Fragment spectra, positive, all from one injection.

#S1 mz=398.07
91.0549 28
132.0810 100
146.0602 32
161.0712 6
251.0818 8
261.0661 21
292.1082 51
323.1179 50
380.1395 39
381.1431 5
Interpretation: Small ions: 132.0810 C9H10N+, 91.0549 C7H7+. Often a marker: 91.0549 (benzyl or tropylium); isomers are possible. No confident formula. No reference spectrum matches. It comes off at 33.8 min.

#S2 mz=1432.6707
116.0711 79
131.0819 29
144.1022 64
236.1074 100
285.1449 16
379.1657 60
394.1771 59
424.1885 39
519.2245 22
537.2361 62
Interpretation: Small ions: 144.1022 C7H14NO2+, 131.0819 C5H11N2O2+, 116.0711 C5H10NO2+. No confident formula. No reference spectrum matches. It comes off at 33.8 min.

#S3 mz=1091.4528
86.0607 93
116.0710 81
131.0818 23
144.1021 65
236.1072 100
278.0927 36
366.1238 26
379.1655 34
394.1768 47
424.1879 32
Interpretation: Small ions: 144.1021 C7H14NO2+, 131.0818 C5H11N2O2+, 116.0710 C5H10NO2+. No confident formula. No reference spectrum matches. It comes off at 34.0 min.

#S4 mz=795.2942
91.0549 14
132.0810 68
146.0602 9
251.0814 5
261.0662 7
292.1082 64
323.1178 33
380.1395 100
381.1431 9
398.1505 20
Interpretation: Small ions: 132.0810 C9H10N+, 91.0549 C7H7+. No confident formula. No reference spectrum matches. It comes off at 34.0 min.

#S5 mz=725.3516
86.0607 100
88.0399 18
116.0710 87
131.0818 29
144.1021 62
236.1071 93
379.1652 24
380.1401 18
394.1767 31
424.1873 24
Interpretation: Small ions: 144.1021 C7H14NO2+, 131.0818 C5H11N2O2+, 116.0710 C5H10NO2+, 88.0399 C3H6NO2+, 86.0607 C4H8NO+. No confident formula. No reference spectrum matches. It comes off at 34.0 min.

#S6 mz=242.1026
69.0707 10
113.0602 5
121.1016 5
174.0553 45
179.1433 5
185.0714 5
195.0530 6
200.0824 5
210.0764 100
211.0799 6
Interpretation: No confident formula. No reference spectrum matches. It comes off at 34.0 min.

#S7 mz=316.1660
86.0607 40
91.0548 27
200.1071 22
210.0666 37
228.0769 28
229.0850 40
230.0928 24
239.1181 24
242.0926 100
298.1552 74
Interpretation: Likely calcium adduct ion: CaC11H29N2O4Na+. It comes off at 34.0 min.

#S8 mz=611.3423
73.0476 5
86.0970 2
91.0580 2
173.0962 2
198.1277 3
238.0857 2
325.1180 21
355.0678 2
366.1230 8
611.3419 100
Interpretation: Small ions: 173.0962 C12H13O+, 86.0970 C5H12N+. No confident formula. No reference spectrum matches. It comes off at 34.1 min.

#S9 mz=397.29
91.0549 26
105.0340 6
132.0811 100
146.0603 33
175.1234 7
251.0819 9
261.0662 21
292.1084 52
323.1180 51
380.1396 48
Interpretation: Small ions: 132.0811 C9H10N+, 91.0549 C7H7+. Often a marker: 91.0549 (benzyl or tropylium); isomers are possible. No confident formula. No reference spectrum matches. It comes off at 34.1 min.

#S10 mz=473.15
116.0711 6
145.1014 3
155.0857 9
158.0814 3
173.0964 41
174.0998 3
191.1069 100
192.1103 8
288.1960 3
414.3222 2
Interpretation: Small ions: 155.0857 C12H11+, 116.0711 C5H10NO2+. No confident formula. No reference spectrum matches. It comes off at 34.1 min.

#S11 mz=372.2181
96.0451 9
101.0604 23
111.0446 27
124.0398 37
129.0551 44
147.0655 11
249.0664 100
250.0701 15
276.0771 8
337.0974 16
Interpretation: Small ions: 147.0655 C6H11O4+, 129.0551 C6H9O3+, 124.0398 C6H6NO2+, 111.0446 C6H7O2+, 101.0604 C5H9O2+. No confident formula. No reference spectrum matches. It comes off at 34.2 min.

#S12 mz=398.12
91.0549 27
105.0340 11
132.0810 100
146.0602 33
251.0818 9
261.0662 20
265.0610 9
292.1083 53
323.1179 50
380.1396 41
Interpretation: Small ions: 132.0810 C9H10N+, 91.0549 C7H7+. Often a marker: 91.0549 (benzyl or tropylium); isomers are possible. No confident formula. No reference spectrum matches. It comes off at 34.2 min.

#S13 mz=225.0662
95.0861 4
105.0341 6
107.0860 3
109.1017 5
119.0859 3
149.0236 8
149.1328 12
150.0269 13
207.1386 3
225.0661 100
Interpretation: Small ions: 119.0859 C9H11+, 109.1017 C8H13+, 107.0860 C8H11+, 95.0861 C7H11+. No confident formula. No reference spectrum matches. It comes off at 34.4 min.

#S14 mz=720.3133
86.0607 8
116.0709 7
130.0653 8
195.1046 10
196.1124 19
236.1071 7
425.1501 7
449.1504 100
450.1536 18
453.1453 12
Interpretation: Small ions: 130.0653 C9H8N+, 116.0709 C5H10NO2+. No confident formula. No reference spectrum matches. It comes off at 34.4 min.

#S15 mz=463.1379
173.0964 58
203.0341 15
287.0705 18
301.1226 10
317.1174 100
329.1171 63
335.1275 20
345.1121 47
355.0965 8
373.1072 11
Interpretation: Reads as metal adduct ion. It comes off at 34.5 min.

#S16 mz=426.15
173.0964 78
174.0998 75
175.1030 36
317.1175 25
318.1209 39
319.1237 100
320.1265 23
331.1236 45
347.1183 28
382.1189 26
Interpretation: Likely calcium adduct ion: CaC18H29N3O4Cl+. It comes off at 34.5 min.

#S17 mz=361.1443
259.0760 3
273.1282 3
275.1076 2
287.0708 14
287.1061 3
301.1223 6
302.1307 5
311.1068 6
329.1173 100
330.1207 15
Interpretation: No confident formula. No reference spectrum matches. It comes off at 34.8 min.

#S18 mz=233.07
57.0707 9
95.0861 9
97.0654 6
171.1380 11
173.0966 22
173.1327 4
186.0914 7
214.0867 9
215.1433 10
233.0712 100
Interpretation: Small ions: 97.0654 C6H9O+, 95.0861 C7H11+. No confident formula. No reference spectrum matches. It comes off at 34.9 min.

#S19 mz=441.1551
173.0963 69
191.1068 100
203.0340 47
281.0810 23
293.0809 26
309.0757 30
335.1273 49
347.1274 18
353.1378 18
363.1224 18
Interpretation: Likely calcium adduct ion: CaC16H30N2O8Na+. It comes off at 34.9 min.

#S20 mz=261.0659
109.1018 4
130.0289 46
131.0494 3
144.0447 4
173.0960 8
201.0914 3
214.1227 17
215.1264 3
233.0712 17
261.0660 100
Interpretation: Small ions: 173.0960 C12H13O+, 109.1018 C8H13+. No confident formula. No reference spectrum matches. It comes off at 35.0 min.

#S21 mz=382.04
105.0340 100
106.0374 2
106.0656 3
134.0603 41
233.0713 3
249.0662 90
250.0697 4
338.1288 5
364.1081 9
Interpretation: No confident formula. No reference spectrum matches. It comes off at 35.0 min.

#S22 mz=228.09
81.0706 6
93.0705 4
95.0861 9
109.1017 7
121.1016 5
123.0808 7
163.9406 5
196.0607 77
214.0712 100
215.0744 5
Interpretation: Small ions: 123.0808 C8H11O+, 109.1017 C8H13+, 95.0861 C7H11+. No confident formula. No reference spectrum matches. It comes off at 35.1 min.

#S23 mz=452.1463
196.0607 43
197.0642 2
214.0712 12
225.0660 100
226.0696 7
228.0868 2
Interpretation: No confident formula. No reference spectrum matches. It comes off at 35.1 min.

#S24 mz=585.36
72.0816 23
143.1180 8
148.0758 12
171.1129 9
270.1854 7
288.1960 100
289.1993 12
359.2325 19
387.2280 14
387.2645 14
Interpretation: Small ions: 171.1129 C8H15N2O2+, 143.1180 C7H15N2O+. No confident formula. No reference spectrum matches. It comes off at 35.1 min.

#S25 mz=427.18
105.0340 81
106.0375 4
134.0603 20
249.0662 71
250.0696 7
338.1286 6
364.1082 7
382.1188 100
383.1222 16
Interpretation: No confident formula. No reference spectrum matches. It comes off at 35.2 min.

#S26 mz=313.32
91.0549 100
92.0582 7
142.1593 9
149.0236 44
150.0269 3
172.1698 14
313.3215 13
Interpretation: Small ions: 172.1698 C10H22NO+, 142.1593 C9H20N+, 91.0549 C7H7+. Often a marker: 91.0549 (benzyl or tropylium); isomers are possible. No confident formula. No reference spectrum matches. It comes off at 35.2 min.

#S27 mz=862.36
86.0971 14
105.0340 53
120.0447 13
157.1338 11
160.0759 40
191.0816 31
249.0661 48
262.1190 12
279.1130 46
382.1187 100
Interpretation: Small ions: 157.1338 C8H17N2O+, 86.0971 C5H12N+. No confident formula. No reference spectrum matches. It comes off at 35.2 min.

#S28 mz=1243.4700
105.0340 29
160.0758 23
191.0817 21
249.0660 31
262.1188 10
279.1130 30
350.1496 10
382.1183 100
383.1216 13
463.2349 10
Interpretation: No confident formula. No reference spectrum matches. It comes off at 35.2 min.

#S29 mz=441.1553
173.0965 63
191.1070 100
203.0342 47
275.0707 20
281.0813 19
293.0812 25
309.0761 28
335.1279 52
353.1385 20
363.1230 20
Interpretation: Likely calcium adduct ion: CaC16H30N2O8Na+. It comes off at 35.3 min.

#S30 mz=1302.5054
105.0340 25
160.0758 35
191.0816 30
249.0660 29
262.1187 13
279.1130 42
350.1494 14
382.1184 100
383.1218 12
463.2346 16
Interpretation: No confident formula. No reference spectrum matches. It comes off at 35.3 min.

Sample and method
Sample origin: Aspergillus terreus
Instrument: Q Exactive
Title: FAC-MS A terreus
